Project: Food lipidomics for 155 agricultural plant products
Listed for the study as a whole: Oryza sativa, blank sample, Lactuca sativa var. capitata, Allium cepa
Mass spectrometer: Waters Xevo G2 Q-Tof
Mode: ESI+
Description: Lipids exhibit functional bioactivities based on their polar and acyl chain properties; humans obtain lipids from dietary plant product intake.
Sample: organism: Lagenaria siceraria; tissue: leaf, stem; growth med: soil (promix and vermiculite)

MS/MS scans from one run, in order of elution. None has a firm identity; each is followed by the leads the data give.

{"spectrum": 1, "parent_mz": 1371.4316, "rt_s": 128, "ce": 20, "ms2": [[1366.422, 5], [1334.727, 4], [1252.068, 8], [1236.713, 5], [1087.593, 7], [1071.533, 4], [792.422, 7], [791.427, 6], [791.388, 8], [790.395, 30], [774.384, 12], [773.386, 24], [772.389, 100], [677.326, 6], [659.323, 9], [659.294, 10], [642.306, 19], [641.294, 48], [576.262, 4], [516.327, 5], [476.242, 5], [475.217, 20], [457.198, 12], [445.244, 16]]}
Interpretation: Reads as multiply charged ion. This ion alone may not settle the call. The spectrum may be mixed.

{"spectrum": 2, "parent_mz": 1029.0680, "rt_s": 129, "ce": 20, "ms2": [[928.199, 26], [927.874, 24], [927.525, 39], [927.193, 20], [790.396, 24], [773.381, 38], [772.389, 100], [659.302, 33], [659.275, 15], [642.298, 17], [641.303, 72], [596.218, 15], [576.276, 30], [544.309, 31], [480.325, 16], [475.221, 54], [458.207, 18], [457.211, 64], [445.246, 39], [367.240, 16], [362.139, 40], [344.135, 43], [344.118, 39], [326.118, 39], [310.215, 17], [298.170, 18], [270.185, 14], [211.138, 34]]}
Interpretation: Reads as multiply charged ion. This ion alone may not settle the call. The spectrum may be mixed.

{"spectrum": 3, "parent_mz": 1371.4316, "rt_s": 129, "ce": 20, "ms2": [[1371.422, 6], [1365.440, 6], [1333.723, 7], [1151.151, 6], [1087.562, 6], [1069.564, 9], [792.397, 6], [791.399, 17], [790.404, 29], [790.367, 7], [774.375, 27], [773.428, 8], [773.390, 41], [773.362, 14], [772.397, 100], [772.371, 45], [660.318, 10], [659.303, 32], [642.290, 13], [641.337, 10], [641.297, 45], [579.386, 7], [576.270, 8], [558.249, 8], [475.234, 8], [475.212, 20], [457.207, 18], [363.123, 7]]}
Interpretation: Reads as multiply charged ion. This ion alone may not settle the call. The spectrum may be mixed.

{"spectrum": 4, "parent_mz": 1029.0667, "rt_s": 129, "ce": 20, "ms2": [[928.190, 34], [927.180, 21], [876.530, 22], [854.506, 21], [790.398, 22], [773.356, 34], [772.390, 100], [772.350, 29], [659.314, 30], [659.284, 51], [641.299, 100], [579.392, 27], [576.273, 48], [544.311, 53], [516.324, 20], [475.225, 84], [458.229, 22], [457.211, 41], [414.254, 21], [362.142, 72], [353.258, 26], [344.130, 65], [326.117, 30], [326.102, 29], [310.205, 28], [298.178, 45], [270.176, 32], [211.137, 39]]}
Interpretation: Reads as multiply charged ion. This ion alone may not settle the call. The spectrum may be mixed.

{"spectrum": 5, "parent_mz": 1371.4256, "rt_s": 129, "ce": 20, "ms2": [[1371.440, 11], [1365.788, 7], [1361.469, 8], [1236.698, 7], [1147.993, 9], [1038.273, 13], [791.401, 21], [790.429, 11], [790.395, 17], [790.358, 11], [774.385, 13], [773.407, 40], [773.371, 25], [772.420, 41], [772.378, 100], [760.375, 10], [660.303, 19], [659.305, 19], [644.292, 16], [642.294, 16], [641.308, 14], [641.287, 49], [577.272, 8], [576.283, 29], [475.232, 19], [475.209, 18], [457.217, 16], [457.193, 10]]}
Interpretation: Reads as multiply charged ion. This ion alone may not settle the call. The spectrum may be mixed.

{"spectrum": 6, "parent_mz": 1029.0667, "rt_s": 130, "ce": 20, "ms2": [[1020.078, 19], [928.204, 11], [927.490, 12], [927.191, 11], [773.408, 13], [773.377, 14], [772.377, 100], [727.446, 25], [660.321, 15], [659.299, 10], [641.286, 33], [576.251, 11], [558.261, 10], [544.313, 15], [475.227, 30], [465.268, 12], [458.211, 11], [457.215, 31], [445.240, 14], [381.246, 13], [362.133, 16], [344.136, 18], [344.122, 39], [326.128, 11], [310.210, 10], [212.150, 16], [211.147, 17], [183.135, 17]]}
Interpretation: Reads as multiply charged ion. This ion alone may not settle the call. The spectrum may be mixed.

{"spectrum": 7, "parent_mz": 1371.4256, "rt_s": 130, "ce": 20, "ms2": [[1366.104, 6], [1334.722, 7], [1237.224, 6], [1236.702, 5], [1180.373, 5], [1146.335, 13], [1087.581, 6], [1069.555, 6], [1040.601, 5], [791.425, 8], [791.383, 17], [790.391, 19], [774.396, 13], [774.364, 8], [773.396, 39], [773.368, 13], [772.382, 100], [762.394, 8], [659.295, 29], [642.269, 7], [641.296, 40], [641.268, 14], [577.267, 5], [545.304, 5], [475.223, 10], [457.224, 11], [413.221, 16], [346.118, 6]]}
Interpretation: Reads as multiply charged ion. This ion alone may not settle the call. The spectrum may be mixed.

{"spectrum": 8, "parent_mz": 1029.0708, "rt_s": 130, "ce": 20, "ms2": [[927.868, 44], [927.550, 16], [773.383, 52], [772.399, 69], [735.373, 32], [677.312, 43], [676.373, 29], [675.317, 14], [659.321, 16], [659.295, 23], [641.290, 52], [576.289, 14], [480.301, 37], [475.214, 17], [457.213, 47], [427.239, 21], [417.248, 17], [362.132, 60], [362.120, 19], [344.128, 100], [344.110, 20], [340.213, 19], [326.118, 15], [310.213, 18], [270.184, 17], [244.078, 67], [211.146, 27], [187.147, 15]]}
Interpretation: Reads as multiply charged ion. This ion alone may not settle the call. The spectrum may be mixed.

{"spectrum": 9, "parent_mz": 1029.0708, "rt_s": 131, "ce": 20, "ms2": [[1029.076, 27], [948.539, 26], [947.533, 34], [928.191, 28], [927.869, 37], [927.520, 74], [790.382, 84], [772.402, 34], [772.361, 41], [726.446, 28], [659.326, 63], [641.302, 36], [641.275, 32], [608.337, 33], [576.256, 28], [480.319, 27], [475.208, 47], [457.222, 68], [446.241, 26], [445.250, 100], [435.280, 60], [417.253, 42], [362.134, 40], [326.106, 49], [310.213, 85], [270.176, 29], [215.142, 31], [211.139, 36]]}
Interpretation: Reads as multiply charged ion. This ion alone may not settle the call. The spectrum may be mixed.

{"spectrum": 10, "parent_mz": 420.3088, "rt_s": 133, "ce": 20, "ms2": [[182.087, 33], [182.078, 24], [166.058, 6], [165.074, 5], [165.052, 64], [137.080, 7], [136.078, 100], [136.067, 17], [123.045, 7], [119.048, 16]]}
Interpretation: The ion is C25H42NO4+. This scan alone may not settle the call. Some main peaks are unassigned, so the spectrum may be mixed.

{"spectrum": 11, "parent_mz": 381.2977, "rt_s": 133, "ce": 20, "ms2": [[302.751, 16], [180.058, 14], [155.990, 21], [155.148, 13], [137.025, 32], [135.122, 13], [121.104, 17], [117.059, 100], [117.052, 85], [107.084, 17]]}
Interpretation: Best ion formula, uncertain: C23H41O4+. This spectrum alone may not be enough to confirm it. Some main peaks are unassigned, so the spectrum may be mixed.

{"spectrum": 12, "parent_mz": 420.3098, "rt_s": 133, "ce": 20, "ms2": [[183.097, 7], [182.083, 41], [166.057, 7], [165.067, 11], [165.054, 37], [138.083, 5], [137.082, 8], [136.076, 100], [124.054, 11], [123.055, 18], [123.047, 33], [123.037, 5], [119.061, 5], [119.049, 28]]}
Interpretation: [M+H]+ of C25H41NO4; probably Tyr-C16:0, CCCCCCCCCCCCCCCC(=O)NC(Cc1ccc(O)cc1)C(=O)O or a near isomer. This scan alone may not settle the call.
Possible structures for C25H41NO4 [M+H]+ (probability): Tyr-C16:0, CCCCCCCCCCCCCCCC(=O)NC(Cc1ccc(O)cc1)C(=O)O: 34%; something else: 66%
Peaks: 119.049 C8H7O+; 136.076 C8H10NO+; 165.054 C9H9O3+; 182.083 C9H12NO3+

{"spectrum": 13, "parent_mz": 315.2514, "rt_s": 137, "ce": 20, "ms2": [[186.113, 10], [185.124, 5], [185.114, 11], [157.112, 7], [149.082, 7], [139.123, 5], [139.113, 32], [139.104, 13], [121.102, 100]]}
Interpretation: Tentatively Dibutyl sebacate, CCCCOC(=O)CCCCCCCCC(=O)OCCCC or a related isomer (C18H34O4, [M+H]+).
Possible structures for C18H34O4 [M+H]+ (probability): Dibutyl sebacate, CCCCOC(=O)CCCCCCCCC(=O)OCCCC: 33%; bis(2-methylpropyl) decanedioate, CC(C)COC(=O)CCCCCCCCC(=O)OCC(C)C: 8%; 10-octoxy-10-oxodecanoic acid, CCCCCCCCOC(=O)CCCCCCCCC(=O)O: 3%; something else: 56%
Peaks: 121.102 C9H13+

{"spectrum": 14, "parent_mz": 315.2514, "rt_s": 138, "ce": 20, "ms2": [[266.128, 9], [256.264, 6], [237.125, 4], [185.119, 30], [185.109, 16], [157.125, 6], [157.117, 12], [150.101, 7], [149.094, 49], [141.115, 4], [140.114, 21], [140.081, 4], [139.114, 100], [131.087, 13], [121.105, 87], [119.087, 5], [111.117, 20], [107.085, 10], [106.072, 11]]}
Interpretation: The ion is C18H35O4+. This scan alone may not settle the call. Some main peaks are unassigned, so the spectrum may be mixed.

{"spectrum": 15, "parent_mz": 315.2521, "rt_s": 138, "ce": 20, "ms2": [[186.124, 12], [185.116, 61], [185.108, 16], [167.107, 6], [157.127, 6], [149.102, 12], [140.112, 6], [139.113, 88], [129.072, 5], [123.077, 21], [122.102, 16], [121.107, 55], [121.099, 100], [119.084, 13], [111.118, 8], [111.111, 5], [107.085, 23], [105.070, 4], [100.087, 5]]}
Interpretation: The ion is C18H35O4+. Some main peaks are unassigned, so the spectrum may be mixed.

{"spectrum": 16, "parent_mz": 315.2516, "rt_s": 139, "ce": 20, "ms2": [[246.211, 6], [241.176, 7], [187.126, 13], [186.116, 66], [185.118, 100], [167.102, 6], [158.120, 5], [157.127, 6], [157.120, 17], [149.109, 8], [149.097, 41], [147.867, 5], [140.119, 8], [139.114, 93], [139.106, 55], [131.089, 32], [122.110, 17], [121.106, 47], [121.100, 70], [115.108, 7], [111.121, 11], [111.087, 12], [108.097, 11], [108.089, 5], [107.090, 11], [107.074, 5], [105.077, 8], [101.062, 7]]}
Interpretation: Tentatively Dibutyl sebacate, CCCCOC(=O)CCCCCCCCC(=O)OCCCC or a related isomer (C18H34O4, [M+H]+). Some main peaks are unassigned, so the spectrum may be mixed.

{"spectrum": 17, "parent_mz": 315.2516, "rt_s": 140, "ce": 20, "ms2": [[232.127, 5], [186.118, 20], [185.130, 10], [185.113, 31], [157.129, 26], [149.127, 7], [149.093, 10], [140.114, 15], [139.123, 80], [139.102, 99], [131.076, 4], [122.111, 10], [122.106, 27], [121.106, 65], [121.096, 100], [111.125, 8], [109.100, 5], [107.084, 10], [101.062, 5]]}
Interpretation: The ion is C18H35O4+. This scan alone may not settle the call. Some main peaks are unassigned, so the spectrum may be mixed.

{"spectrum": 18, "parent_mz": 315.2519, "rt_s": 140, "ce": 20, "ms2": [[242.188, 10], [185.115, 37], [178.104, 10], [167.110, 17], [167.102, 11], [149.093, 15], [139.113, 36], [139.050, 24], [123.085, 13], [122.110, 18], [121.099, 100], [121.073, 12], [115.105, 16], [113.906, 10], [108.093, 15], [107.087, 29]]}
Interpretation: The ion is C18H35O4+. Some main peaks are unassigned, so the spectrum may be mixed.

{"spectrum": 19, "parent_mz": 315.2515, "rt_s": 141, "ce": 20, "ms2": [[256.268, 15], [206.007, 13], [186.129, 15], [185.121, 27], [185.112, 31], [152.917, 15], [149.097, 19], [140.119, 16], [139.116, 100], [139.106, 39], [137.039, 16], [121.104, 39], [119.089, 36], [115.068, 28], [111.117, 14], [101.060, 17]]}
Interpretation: The ion is C18H35O4+. Some main peaks are unassigned, so the spectrum may be mixed.
